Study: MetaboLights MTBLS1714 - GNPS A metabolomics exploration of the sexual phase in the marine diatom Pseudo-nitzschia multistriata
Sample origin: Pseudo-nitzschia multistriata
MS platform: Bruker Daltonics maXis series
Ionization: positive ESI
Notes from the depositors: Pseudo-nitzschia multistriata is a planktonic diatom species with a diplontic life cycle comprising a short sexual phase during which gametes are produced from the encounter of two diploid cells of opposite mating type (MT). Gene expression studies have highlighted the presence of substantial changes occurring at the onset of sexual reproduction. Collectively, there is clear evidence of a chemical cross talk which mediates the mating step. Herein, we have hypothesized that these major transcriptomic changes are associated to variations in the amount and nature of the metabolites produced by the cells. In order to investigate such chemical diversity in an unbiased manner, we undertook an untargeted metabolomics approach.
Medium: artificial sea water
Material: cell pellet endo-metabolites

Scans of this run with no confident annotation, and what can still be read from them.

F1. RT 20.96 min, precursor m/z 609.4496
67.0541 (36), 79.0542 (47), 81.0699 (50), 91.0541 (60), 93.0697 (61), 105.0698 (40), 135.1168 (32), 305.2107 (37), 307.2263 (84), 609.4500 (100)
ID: Ion formula probably C39H61O5+.
Peaks:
m/z 609.4500 precursor
m/z 307.2263 C19H31O3+
m/z 305.2107 C19H29O3+
m/z 135.1168 C10H15+
m/z 105.0698 C8H9+
m/z 93.0697 C7H9+
m/z 91.0541 C7H7+
m/z 81.0699 C6H9+
m/z 79.0542 C6H7+
m/z 67.0541 C5H7+

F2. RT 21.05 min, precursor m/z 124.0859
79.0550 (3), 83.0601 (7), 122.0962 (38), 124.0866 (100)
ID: Ion C6H10N3+, likely [M+H]+ of C6H9N3; structure open.

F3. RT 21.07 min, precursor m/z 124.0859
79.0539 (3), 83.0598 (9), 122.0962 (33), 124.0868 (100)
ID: Ion C6H10N3+, likely [M+H]+ of C6H9N3; structure open.

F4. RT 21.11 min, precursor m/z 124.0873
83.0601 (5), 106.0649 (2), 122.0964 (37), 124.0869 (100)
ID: Ion formula probably C6H10N3+. A better scan would help confirm this.

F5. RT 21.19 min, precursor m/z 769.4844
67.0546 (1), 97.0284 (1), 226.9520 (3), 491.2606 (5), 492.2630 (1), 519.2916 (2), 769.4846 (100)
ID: By mass alone: 97.0284 C5H5O2+, 67.0546 C5H7+.

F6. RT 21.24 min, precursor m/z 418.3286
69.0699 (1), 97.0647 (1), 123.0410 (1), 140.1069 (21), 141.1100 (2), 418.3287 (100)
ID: By mass alone: 140.1069 C8H14NO+, 97.0647 C6H9O+, 69.0699 C5H9+.

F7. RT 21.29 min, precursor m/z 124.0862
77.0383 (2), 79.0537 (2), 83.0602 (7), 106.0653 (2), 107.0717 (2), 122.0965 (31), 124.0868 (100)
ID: By mass alone: 83.0602 C4H7N2+, 79.0537 C6H7+, 77.0383 C6H5+.

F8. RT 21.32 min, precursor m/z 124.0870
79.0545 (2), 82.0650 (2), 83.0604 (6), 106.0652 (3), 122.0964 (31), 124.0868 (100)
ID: Ion formula probably C6H10N3+.
